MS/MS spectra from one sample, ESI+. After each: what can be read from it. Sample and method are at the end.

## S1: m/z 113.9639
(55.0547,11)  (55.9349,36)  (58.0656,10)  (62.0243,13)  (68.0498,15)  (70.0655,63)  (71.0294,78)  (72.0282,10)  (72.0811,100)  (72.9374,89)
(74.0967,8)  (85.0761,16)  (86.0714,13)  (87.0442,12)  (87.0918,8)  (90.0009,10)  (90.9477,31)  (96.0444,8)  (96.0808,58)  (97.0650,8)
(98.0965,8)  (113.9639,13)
Probably not a sample metabolite as such: iron adduct ion, FeC2H4NO+. A better scan would help confirm this. Retention time: 2.6 min.

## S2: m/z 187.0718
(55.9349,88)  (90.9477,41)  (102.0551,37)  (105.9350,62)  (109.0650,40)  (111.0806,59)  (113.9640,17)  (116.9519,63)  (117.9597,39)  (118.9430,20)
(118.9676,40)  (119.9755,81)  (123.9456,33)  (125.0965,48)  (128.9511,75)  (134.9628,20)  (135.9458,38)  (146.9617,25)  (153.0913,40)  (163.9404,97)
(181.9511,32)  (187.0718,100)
Small ions: 111.0806 C7H11O+, 109.0650 C7H9O+, 102.0551 C4H8NO2+. Retention time: 2.6 min.

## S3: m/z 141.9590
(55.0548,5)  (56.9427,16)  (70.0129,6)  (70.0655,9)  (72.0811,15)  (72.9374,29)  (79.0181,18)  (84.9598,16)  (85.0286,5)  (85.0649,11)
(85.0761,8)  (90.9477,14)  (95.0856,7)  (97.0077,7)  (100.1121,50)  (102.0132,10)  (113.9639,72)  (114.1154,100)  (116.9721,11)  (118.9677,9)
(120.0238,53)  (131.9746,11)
Probably not a sample metabolite as such: iron adduct ion, FeC3H4NO2+. Retention time: 2.6 min.

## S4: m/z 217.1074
(55.0547,7)(C4H7+ (C6H10O5 lost))  (80.9481,21)  (81.0701,7)(C6H9+ (C4H8O5 lost))  (82.9451,7)  (83.0492,20)(C5H7O+ (C5H10O4 lost))  (89.0596,10)(C4H9O2+ (C6H8O3 lost))  (90.9767,7)  (101.0598,11)(C5H9O2+ (C5H8O3 lost))  (102.0550,7)  (111.0442,61)(C6H7O2+ (C4H10O3 lost))
(113.0598,9)(C6H9O2+ (C4H8O3 lost))  (121.1014,9)(C9H13+ (CH4O5 lost))  (128.9510,12)  (129.0550,17)(C6H9O3+ (C4H8O2 lost))  (139.0134,12)  (155.0704,100)(C8H11O3+ (C2H6O2 lost))  (156.0738,8)  (173.0812,80)(C8H13O4+ (C2H4O lost))  (176.9722,36)  (199.0969,8)(C10H15O4+ (H2O lost))
(200.1286,20)  (217.1074,56)(C10H17O5+ (precursor))
C10H17O5+; most likely C10H16O5 as [M+H]+. No structure assigned. Retention time: 2.6 min.
Ranked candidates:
- 0.45 Lactone G (AA-DEG), O=C1CCCCC(=O)OCCOCCO1 as [M+H]+
- 0.07 bis(2-hydroxyethyl) hexanedioate, O=C(CCCCC(=O)OCCO)OCCO as [M+H-H2O]+
- 0.48 other

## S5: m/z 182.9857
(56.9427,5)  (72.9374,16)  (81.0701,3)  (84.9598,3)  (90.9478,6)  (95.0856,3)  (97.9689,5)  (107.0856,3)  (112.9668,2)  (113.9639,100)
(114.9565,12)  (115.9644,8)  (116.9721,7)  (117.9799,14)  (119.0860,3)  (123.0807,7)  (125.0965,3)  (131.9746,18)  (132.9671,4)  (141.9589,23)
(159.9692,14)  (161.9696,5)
Likely inorganic or metal-containing ion. Retention time: 2.6 min.

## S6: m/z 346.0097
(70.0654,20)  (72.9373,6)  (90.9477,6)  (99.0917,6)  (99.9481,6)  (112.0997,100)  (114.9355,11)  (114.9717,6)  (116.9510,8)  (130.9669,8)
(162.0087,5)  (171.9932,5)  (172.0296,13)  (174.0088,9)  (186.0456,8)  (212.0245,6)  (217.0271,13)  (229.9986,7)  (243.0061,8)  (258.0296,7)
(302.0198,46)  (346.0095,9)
Probably not a sample metabolite as such: iron adduct ion, FeC10H14N2O8+. A better scan would help confirm this. Retention time: 2.7 min.

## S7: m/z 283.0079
(69.0702,7)(C5H9+)  (80.9481,6)  (109.0649,6)(C7H9O+ (C4H3BrN2O lost))  (109.1014,6)  (112.9534,6)  (117.0574,19)(C8H7N+•)  (143.0733,17)(C10H9N+•)  (145.0526,7)  (158.0839,8)  (192.9455,7)
(194.1185,8)  (209.9914,8)(C9H9BrN+ (C2H3NO2 lost))  (223.9707,92)(C9H7BrNO+ (C2H5NO lost))  (224.9742,12)  (225.9685,55)  (227.0702,7)  (229.2798,7)  (237.0030,7)(C10H10BrN2+ (CH2O2 lost))  (265.9812,100)(C11H9BrNO2+ (NH3 lost))  (266.9841,13)
(267.9789,53)  (271.0487,6)
Tentatively 5-Bromo-tryptophan, NC(Cc1c[nH]c2ccc(Br)cc12)C(=O)O or a related isomer (C11H11BrN2O2, [M+H]+). Class: Indoles and derivatives. Retention time: 2.7 min.
Ranked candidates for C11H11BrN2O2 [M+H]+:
- 0.28 2-amino-3-(6-bromo-1H-indol-3-yl)propanoic acid, NC(Cc1c[nH]c2cc(Br)ccc12)C(=O)O
- 0.23 5-Bromo-tryptophan, NC(Cc1c[nH]c2ccc(Br)cc12)C(=O)O
- 0.49 other

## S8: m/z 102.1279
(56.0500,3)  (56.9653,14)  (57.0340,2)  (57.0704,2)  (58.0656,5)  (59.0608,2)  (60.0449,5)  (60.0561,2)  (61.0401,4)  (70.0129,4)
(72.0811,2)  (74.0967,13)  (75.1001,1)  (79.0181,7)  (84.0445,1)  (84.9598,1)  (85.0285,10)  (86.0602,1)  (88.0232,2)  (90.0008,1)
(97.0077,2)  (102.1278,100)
C6H16N+; most likely C6H15N as [M+H]+. No structure assigned. Retention time: 2.7 min.

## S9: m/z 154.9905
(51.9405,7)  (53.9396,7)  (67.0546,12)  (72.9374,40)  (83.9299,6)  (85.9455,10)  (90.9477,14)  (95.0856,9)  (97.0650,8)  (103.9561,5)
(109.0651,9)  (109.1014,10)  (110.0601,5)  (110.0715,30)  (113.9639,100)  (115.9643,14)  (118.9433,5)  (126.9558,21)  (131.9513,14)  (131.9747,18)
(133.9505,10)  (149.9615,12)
Likely inorganic or metal-containing ion. Retention time: 2.7 min.

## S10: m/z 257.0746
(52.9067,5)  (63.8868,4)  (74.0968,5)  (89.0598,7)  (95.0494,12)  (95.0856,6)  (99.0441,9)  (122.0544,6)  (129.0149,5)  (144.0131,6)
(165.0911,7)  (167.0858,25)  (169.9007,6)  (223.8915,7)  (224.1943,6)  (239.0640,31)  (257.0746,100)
Tentative composition C14H13N2OS+. A better scan would help confirm this. Retention time: 2.7 min.

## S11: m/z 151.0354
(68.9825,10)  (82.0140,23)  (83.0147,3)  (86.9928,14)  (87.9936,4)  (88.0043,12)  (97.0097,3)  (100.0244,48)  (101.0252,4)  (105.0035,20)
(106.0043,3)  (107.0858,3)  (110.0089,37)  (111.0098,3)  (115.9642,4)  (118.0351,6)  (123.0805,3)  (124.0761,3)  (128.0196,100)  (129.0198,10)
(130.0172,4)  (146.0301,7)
Probably not a sample metabolite as such: magnesium adduct ion, MgC5H7N2O2+. Retention time: 2.7 min.

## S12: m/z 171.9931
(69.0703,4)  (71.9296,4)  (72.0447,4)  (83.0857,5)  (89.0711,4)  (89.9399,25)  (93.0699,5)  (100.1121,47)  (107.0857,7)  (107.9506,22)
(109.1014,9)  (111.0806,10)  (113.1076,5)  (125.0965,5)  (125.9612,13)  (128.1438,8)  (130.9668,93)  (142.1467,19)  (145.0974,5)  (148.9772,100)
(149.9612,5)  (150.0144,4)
Likely inorganic or metal-containing ion. Retention time: 2.7 min.

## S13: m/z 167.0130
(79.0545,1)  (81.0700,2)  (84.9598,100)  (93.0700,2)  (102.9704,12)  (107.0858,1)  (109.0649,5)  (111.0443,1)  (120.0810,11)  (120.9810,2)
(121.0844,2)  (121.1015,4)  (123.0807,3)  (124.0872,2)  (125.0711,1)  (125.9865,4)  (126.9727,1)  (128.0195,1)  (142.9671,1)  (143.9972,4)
Probably not a sample metabolite as such: calcium adduct ion, CaC5H7N2O2+. Retention time: 2.7 min.

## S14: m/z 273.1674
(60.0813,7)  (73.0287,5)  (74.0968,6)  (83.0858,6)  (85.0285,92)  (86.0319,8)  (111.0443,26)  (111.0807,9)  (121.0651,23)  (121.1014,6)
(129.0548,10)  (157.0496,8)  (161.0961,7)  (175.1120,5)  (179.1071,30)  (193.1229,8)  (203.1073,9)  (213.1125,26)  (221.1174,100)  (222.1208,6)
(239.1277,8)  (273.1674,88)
The ion is C12H26NaO5+. This ion alone may not settle the call. Retention time: 2.7 min.

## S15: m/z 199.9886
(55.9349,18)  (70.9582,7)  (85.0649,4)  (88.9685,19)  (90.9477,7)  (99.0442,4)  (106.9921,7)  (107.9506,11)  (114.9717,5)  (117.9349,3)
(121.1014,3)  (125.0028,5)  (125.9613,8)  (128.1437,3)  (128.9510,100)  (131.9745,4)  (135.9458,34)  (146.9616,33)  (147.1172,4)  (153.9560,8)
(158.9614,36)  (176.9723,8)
Likely inorganic or metal-containing ion. Retention time: 2.7 min.

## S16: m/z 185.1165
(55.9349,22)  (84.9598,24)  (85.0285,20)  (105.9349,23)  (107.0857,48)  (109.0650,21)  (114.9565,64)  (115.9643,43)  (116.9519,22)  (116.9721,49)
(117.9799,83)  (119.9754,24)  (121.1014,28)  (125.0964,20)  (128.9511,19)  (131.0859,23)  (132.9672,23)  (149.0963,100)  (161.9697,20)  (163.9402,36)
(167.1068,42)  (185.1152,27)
Likely inorganic or metal-containing ion. Retention time: 2.8 min.

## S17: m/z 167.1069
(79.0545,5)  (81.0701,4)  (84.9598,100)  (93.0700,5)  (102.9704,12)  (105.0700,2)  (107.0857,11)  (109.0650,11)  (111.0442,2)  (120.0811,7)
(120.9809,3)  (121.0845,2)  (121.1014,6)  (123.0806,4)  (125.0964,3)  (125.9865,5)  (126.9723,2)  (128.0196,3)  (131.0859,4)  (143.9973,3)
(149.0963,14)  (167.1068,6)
The ion is C10H15O2+. May be an in-source fragment. Much of the strong signal is not assigned to this ion. Retention time: 2.8 min.

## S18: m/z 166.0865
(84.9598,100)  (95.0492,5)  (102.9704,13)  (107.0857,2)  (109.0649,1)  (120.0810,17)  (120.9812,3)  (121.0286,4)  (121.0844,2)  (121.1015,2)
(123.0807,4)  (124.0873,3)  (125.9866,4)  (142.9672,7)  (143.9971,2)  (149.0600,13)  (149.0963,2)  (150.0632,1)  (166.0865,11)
The ion is C9H12NO2+. Much of the strong signal is not assigned to this ion. Retention time: 2.8 min.

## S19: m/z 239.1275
(90.9768,17)  (93.0700,26)(C7H9+ (C6H10O4 lost))  (95.0855,5)(C7H11+ (C6H8O4 lost))  (100.1120,4)  (105.0184,7)(C3H5O4+ (C10H14 lost))  (107.0857,5)(C8H11+ (C5H8O4 lost))  (119.0859,5)(C9H11+ (C4H8O4 lost))  (121.1011,5)(C9H13+ (C4H6O4 lost))  (123.0806,10)(C8H11O+ (C5H8O3 lost))  (125.0601,4)(C7H9O2+ (C6H10O2 lost))
(132.0764,4)  (135.1171,31)(C10H15+ (C3H4O4 lost))  (151.9837,5)  (161.0964,5)(C11H13O+ (C2H6O3 lost))  (165.0550,7)(C9H9O3+ (C4H10O lost))  (179.0706,99)(C10H11O3+ (C3H8O lost))  (180.0739,15)  (193.0866,100)(C11H13O3+ (C2H6O lost))  (194.0893,9)  (221.0811,14)
(221.1168,4)(C13H17O3+ (H2O lost))  (239.1263,16)(C13H19O4+ (precursor))
C13H19O4+; most likely C13H18O4 as [M+H]+. No structure assigned. Retention time: 2.8 min.

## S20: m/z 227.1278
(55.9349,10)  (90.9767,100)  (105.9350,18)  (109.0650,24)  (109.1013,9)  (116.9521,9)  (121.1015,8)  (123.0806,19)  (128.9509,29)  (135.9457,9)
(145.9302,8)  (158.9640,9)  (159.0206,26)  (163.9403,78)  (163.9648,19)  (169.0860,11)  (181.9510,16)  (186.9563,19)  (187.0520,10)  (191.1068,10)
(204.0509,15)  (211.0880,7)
Tentative composition C12H19O4+. Much of the strong signal is not assigned to this ion. Retention time: 2.8 min.

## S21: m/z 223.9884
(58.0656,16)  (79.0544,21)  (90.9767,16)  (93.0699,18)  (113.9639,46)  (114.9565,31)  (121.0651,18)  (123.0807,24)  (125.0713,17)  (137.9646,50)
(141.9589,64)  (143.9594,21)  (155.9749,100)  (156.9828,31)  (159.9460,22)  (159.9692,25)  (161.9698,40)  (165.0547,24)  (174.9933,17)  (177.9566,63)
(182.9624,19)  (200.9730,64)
Likely inorganic or metal-containing ion. Retention time: 2.8 min.

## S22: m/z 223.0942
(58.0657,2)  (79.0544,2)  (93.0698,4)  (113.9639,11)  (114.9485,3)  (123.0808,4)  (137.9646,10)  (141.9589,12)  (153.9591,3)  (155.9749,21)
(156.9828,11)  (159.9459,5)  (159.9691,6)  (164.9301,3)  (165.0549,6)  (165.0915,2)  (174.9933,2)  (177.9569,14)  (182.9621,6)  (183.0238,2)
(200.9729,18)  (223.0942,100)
The ion is C10H16NaO4+. This ion alone may not settle the call. Retention time: 2.9 min.

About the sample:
Source: Homo sapiens
MS platform: Q Exactive
Study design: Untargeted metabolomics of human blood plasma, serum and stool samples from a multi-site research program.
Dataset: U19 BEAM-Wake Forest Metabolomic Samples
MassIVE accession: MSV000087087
